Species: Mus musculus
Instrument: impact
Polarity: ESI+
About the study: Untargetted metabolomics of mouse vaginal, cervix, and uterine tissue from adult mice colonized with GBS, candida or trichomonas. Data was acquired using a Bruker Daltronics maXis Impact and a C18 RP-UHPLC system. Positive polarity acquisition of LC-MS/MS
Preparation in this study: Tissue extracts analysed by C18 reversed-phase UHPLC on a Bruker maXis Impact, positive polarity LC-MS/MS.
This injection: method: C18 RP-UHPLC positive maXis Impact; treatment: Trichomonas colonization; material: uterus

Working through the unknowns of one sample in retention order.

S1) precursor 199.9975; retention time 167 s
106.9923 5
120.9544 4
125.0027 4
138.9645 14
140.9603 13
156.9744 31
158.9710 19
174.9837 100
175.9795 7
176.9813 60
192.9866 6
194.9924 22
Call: Reads as inorganic or metal-containing ion.

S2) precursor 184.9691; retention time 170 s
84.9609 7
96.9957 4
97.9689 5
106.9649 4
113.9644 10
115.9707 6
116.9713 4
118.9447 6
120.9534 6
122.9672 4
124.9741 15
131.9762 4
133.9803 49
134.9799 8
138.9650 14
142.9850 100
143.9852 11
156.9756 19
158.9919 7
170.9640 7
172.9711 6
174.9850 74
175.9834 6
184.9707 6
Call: Reads as inorganic or metal-containing ion.

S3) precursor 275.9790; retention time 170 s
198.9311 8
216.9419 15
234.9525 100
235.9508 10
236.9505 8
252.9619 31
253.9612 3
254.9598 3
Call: Reads as inorganic or metal-containing ion.

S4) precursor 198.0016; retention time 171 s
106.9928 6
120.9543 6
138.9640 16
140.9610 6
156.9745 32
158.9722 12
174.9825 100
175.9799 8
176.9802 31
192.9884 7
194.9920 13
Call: Reads as inorganic or metal-containing ion.

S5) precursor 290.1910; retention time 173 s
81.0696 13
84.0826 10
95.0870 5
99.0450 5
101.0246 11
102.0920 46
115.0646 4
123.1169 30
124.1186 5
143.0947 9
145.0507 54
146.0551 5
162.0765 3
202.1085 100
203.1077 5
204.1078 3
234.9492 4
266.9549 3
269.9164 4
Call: No confident match or formula.

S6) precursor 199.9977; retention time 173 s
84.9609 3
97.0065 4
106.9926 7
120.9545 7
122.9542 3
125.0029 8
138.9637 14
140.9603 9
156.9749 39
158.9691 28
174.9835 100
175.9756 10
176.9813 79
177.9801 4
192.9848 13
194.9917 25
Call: Reads as inorganic or metal-containing ion.

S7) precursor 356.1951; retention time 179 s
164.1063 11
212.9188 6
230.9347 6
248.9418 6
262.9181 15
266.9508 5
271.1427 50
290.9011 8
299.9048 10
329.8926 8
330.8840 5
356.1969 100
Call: The ion is C18H27N3NaO3+. Another ion of the same compound would help confirm this.

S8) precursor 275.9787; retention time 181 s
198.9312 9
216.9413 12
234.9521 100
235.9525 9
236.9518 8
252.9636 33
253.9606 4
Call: Reads as inorganic or metal-containing ion.

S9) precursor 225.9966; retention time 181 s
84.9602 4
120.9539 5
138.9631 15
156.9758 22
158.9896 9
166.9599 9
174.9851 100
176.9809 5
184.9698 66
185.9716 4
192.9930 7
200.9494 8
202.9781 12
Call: Reads as inorganic or metal-containing ion.

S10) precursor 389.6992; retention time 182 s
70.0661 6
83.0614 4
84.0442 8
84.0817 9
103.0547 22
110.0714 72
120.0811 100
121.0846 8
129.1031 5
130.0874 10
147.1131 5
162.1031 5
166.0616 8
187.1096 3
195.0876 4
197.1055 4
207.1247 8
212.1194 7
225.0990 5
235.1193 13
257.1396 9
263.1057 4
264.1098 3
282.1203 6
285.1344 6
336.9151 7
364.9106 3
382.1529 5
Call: Not annotated.

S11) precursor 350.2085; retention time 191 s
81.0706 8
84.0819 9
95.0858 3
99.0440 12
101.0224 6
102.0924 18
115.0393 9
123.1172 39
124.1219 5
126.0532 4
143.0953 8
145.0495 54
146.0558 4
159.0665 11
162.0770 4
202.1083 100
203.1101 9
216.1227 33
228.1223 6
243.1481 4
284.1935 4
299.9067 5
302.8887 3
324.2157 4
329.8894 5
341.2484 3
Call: Ion C18H28N3O4+, likely [M+H]+ of C18H27N3O4; structure open. A better scan would help confirm this.
Peak assignments: 81.0706: C6H9+ | 84.0819: C5H10N+ | 99.0440: C5H7O2+ | 102.0924: C5H12NO+ | 115.0393: C5H7O3+ | 123.1172: C9H15+ | 145.0495: C6H9O4+ | 159.0665: C7H11O4+ | 202.1083: C9H16NO4+ | 216.1227: C10H18NO4+ | 228.1223: C11H18NO4+
Ranked candidates for C18H27N3O4 [M+H]+: Leu-Ala-Phe, CC(C)CC(N)C(=O)NC(C)C(=O)NC(Cc1ccccc1)C(=O)O: 0.06 | Phe-Ala-Ile, CCC(C)C(NC(=O)C(C)NC(=O)C(N)Cc1ccccc1)C(=O)O: 0.06 | Phe-Ile-Ala, CCC(C)C(NC(=O)C(N)Cc1ccccc1)C(=O)NC(C)C(=O)O: 0.04 | Ala-Phe-Leu, CC(C)CC(NC(=O)C(Cc1ccccc1)NC(=O)C(C)N)C(=O)O: 0.04 | Phe-Leu-Ala, CC(C)CC(NC(=O)C(N)Cc1ccccc1)C(=O)NC(C)C(=O)O: 0.04 | something else: 0.76

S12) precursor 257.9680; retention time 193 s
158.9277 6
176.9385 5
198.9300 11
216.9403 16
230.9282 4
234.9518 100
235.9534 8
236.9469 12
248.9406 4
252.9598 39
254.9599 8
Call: Reads as inorganic or metal-containing ion.

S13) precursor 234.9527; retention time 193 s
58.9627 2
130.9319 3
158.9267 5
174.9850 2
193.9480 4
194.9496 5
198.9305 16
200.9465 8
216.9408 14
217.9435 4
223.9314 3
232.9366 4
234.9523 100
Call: Reads as inorganic or metal-containing ion.

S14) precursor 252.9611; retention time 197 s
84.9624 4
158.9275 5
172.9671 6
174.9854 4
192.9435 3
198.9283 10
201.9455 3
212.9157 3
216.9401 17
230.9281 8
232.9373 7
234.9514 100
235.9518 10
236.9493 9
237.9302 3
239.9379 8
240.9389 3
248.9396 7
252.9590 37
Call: Reads as inorganic or metal-containing ion.

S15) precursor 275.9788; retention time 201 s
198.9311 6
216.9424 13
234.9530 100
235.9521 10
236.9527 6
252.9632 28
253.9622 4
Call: Reads as inorganic or metal-containing ion.
